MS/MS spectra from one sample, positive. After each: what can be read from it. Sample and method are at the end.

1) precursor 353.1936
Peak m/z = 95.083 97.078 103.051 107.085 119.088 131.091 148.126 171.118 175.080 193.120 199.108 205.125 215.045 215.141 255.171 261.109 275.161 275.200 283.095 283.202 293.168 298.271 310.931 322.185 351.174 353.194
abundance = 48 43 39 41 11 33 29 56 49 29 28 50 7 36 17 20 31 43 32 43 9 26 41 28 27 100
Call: Best ion formula, uncertain: C17H30NaO6+. This ion alone may not settle the call. Eluted at 4.9 min.

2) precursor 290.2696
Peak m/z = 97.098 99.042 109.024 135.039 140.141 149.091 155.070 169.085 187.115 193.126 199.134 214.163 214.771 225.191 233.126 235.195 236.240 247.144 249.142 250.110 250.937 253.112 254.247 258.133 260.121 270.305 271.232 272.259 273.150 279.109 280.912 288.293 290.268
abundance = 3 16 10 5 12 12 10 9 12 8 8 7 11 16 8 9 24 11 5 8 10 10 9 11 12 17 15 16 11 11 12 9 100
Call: Best ion formula, uncertain: C16H36NO3+. This scan alone may not settle the call. Some main peaks are unassigned, so the spectrum may be mixed. Eluted at 4.9 min.

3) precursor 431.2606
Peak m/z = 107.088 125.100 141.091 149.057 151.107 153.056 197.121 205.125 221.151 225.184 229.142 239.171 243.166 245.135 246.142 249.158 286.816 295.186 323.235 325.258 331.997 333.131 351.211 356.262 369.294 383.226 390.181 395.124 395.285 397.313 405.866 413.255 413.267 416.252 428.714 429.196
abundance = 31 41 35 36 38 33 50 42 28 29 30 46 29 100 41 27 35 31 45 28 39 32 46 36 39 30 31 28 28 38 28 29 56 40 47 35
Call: Neutral losses: HCl to 395.285. Fragments with one fitting formula: 151.107 C5H15N2O3+. No formula scored well. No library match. Eluted at 4.8 min.

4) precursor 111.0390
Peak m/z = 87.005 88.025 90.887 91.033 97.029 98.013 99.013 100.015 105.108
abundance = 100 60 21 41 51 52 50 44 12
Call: Neutral losses: HF to 91.033. No formula scored well. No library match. Eluted at 4.8 min.

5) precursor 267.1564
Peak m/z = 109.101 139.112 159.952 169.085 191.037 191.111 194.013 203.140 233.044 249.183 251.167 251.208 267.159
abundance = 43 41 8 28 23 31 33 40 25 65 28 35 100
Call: Neutral losses: CH2O2 + H2O to 203.140. Fragments with one fitting formula: 139.112 C9H15O+, 109.101 C8H13+. No formula scored well. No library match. Eluted at 4.9 min.

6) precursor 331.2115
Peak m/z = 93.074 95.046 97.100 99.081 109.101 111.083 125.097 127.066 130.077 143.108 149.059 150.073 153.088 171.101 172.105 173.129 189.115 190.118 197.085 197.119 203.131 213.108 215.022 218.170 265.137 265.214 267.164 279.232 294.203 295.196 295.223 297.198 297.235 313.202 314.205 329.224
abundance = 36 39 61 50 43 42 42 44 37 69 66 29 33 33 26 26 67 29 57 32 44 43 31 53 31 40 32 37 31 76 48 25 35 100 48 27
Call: Best ion formula, uncertain: C17H31O6+. This scan alone may not settle the call. Some main peaks are unassigned, so the spectrum may be mixed. Eluted at 4.9 min.

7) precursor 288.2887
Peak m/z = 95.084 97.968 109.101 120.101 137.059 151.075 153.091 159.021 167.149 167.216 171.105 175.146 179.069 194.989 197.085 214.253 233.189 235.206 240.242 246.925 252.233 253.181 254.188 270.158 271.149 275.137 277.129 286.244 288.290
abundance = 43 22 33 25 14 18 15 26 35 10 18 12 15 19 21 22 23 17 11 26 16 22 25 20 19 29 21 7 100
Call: Best ion formula, uncertain: C17H38NO2+. This scan alone may not settle the call. Some main peaks are unassigned, so the spectrum may be mixed. Eluted at 4.8 min.

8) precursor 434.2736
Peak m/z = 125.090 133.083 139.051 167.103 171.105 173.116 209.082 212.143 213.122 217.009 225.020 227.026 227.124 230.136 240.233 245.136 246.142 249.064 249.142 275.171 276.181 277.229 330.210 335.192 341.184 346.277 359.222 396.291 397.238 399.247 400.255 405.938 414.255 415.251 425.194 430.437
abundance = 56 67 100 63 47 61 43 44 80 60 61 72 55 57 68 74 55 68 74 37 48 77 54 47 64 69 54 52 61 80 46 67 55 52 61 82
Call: Best ion formula, uncertain: C21H40NO8+. This scan alone may not settle the call. Some main peaks are unassigned, so the spectrum may be mixed. Eluted at 4.8 min.

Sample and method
Source given for the study: Homo sapiens
MS platform: maXis
Preparation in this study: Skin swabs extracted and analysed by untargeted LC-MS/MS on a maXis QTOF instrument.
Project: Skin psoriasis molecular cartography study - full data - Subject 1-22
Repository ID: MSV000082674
